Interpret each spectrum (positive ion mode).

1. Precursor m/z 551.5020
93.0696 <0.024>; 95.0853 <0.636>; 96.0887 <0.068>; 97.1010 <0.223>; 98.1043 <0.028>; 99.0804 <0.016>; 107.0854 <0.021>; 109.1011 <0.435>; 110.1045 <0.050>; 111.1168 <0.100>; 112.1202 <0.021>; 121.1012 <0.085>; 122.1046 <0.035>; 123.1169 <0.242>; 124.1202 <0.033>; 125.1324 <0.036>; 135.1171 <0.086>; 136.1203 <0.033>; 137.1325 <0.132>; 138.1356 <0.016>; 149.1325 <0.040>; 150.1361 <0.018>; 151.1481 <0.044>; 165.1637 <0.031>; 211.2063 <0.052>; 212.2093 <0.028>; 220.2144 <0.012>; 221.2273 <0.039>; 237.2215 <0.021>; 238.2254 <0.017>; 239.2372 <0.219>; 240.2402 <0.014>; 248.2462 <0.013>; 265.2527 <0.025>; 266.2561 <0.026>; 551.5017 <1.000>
Best ion formula, uncertain: C35H67O4+. A better scan would help confirm this. (p = 0.81). It comes off at 4226 s.

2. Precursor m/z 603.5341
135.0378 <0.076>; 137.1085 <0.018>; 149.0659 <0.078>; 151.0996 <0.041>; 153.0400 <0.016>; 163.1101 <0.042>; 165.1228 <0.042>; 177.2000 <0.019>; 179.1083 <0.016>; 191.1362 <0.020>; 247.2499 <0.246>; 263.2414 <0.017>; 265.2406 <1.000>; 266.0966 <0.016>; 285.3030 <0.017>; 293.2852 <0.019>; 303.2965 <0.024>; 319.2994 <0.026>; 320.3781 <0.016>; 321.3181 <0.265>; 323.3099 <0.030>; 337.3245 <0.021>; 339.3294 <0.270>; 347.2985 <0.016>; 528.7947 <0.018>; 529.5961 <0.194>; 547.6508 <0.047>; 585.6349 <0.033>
Best ion formula, uncertain: C39H71O4+. It comes off at 4231 s.

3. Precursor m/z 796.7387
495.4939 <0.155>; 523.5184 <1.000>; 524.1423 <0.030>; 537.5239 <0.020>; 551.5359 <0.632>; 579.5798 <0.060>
Ion formula C49H98NO6+; adduct and structure open. A better scan would help confirm this. It comes off at 4236 s.

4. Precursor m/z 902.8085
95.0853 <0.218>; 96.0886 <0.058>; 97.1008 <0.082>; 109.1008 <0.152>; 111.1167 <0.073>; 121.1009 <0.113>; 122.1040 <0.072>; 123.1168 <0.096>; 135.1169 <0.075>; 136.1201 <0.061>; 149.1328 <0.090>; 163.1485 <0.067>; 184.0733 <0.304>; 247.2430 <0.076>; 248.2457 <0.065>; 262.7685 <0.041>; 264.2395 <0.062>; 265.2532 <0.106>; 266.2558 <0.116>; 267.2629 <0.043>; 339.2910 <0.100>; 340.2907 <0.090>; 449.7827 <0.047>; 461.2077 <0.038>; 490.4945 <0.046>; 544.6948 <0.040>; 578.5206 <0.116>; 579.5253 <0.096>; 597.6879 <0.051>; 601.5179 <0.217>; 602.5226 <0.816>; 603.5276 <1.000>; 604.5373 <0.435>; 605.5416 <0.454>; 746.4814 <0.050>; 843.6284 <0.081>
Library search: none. No confident formula. Small ions: 149.1328 C11H17+, 135.1169 C10H15+, 123.1168 C9H15+, 121.1009 C9H13+, 111.1167 C8H15+, 109.1008 C8H13+, 97.1008 C7H13+, 95.0853 C7H11+. It comes off at 4236 s.

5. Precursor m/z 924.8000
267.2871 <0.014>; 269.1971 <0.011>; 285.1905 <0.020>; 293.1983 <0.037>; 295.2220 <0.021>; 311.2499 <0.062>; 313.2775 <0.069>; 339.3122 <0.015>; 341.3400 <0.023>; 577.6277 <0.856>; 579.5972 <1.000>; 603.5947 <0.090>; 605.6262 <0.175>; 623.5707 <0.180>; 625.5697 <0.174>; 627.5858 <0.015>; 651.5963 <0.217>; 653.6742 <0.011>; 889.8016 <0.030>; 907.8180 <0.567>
Best ion formula, uncertain: C59H106NO6+. (p = 0.86). It comes off at 4247 s.

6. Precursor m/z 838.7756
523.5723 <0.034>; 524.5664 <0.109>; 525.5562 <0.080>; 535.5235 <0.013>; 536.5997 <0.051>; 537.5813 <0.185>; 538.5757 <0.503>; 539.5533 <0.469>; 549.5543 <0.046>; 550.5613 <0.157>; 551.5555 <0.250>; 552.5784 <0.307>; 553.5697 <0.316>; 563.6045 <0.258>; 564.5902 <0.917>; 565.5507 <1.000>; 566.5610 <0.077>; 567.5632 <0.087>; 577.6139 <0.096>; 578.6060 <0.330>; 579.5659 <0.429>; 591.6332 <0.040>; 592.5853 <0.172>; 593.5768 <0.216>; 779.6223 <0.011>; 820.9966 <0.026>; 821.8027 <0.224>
Best ion formula, uncertain: C52H102NO6+. What was isolated is the M+2 isotope of that ion. It comes off at 4248 s.

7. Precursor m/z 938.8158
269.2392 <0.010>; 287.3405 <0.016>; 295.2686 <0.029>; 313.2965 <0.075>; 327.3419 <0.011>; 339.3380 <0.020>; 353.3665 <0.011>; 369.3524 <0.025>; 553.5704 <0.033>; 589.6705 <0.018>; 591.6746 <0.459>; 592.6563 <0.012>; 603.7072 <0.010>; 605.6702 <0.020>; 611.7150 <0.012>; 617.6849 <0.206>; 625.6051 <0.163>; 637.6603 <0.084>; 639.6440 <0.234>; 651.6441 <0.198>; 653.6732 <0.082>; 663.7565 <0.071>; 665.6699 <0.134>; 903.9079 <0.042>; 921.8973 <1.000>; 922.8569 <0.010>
Peaks explained: 651.6441 C46H83O+, 639.6440 C45H83O+. Best ion formula, uncertain: C60H108NO6+. It comes off at 4249 s.

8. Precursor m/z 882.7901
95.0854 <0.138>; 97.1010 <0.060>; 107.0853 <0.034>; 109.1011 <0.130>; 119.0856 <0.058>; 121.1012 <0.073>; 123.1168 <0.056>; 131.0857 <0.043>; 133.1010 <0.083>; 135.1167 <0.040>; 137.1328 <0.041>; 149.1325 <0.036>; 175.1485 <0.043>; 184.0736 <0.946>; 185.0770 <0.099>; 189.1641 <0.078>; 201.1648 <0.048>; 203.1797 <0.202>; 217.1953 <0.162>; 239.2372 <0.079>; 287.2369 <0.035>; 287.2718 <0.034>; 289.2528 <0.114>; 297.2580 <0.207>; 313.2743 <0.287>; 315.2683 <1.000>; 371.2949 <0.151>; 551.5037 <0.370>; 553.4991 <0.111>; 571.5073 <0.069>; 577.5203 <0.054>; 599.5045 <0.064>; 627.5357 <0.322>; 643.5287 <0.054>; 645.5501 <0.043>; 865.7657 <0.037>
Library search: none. No confident formula. Small ions: 133.1010 C10H13+, 123.1168 C9H15+, 121.1012 C9H13+, 119.0856 C9H11+, 109.1011 C8H13+, 97.1010 C7H13+, 95.0854 C7H11+. It comes off at 4255 s.

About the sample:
Species: Homo sapiens
Mass spectrometer: LTQ Orbitrap Velos
Time: 3 hours
Method: lipidomics, positive mode
Material: Calu-3 2B4 cells
Treatment: MERS-CoV delta4b mutant infection
Project: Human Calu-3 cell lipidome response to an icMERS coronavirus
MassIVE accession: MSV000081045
